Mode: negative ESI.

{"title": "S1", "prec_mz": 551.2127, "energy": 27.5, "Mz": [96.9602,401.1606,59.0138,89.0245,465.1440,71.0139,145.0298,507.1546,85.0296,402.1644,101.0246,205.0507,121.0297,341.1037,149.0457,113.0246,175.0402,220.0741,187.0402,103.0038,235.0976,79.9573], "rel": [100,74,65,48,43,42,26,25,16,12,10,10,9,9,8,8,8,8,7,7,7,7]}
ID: C27H35O12-; most likely C27H36O12 as [M-H]-. No structure assigned. Confidence 0.92.
Assigned peaks: m/z 59.0138 C2H3O2-; m/z 71.0139 C3H3O2-; m/z 85.0296 C4H5O2-; m/z 89.0245 C3H5O3-; m/z 101.0246 C4H5O3-; m/z 103.0038 C3H3O4-; m/z 113.0246 C5H5O3-; m/z 121.0297 C7H5O2-; m/z 145.0298 C9H5O2-; m/z 149.0457 C5H9O5-; m/z 175.0402 C10H7O3-; m/z 187.0402 C11H7O3-; m/z 205.0507 C11H9O4-; m/z 235.0976 C13H15O4-; m/z 341.1037 C19H17O6-; m/z 401.1606 C22H25O7-

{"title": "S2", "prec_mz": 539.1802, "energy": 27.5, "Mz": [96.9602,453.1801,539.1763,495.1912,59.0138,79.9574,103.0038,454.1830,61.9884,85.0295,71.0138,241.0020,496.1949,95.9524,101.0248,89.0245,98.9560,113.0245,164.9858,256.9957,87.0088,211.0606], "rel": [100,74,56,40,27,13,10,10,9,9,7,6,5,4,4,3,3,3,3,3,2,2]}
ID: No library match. No formula scored well. Mass differences fit CO2 to 495.1912, C3H2O3 to 453.1801. Fragments with one fitting formula: 103.0038 C3H3O4-, 85.0295 C4H5O2-, 71.0138 C3H3O2-, 59.0138 C2H3O2-.

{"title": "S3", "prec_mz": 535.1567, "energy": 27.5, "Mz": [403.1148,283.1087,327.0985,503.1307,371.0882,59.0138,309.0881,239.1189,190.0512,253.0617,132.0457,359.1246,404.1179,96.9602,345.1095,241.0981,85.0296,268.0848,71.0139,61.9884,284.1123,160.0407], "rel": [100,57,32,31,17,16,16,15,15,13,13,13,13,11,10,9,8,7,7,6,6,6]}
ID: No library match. Tentative formulas, best first: C25H31N2O7S2- (100% of fragment height); C24H27N2O12- (92% of fragment height). Mass differences fit CH4O to 503.1307, C5H8O4 to 403.1148, C6H8O6 to 359.1246. Fragments with one fitting formula: 85.0296 C4H5O2-, 71.0139 C3H3O2-, 59.0138 C2H3O2-.

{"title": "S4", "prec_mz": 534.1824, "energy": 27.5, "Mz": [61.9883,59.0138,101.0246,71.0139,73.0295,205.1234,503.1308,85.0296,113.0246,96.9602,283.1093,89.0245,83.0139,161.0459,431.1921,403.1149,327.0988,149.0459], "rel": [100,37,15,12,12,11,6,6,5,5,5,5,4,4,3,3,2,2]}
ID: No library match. Tentative formulas, best first: C23H36NO9S2- (100% of fragment height). If C23H36NO9S2-: main product ions: 205.1234 C13H17O2-, 113.0246 C5H5O3-, 101.0246 C4H5O3-, 96.9602 HO4S-, 89.0245 C3H5O3-, 85.0296 C4H5O2-, 83.0139 C4H3O2-, 73.0295 C3H5O2-, 71.0139 C3H3O2-, 59.0138 C2H3O2-.

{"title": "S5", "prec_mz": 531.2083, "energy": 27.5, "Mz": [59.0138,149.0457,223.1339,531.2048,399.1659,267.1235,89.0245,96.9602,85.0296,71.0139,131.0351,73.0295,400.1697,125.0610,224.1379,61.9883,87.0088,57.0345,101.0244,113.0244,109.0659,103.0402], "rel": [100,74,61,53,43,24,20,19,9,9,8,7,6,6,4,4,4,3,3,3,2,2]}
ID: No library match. Tentative formulas, best first: C25H31N4O9- (91% of fragment height). Mass differences fit C5H8O4 to 399.1659. Fragments with one fitting formula: 149.0457 C5H9O5-, 131.0351 C5H7O4-, 125.0610 C7H9O2-, 89.0245 C3H5O3-, 85.0296 C4H5O2-, 73.0295 C3H5O2-, 71.0139 C3H3O2-, 59.0138 C2H3O2-. Often a marker: 89.0245 (lactate); isomers are possible.

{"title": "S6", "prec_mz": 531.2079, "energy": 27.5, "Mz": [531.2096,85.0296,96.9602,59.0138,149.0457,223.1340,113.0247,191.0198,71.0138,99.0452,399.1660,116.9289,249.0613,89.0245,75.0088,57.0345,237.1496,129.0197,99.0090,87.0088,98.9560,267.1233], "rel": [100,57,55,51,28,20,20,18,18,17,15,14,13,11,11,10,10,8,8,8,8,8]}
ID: Ion formula probably C24H35O13-. Confidence 0.78.
Assigned peaks: m/z 57.0345 C3H5O-; m/z 59.0138 C2H3O2-; m/z 71.0138 C3H3O2-; m/z 75.0088 C2H3O3-; m/z 85.0296 C4H5O2-; m/z 87.0088 C3H3O3-; m/z 89.0245 C3H5O3-; m/z 99.0090 C4H3O3-; m/z 99.0452 C5H7O2-; m/z 113.0247 C5H5O3-; m/z 129.0197 C5H5O4-; m/z 149.0457 C5H9O5-; m/z 191.0198 C6H7O7-; m/z 223.1340 C13H19O3-; m/z 237.1496 C14H21O3-; m/z 249.0613 C9H13O8-; m/z 267.1233 C14H19O5-; m/z 399.1660 C19H27O9-; m/z 531.2096 precursor

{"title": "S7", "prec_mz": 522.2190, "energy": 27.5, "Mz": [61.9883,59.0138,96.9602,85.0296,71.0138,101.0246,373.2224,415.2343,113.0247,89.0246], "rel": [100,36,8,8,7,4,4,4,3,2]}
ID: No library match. Tentative formulas, best first: C22H36NO13- (85% of fragment height). If C22H36NO13-: assigned ions: 101.0246 C4H5O3-, 85.0296 C4H5O2-, 71.0138 C3H3O2-, 59.0138 C2H3O2-.

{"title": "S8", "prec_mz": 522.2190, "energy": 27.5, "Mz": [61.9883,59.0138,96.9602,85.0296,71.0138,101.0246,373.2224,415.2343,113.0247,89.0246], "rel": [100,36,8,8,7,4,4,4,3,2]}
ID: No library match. Tentative formulas, best first: C22H36NO13- (85% of fragment height). If C22H36NO13-: assigned ions: 101.0246 C4H5O3-, 85.0296 C4H5O2-, 71.0138 C3H3O2-, 59.0138 C2H3O2-.

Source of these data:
Species named by the depositors: Pithecellobium dulce
Instrument: Q Exactive
Dataset: Reference metabolome of Pithecellobium dulce, several tissues, redundant spectra removed
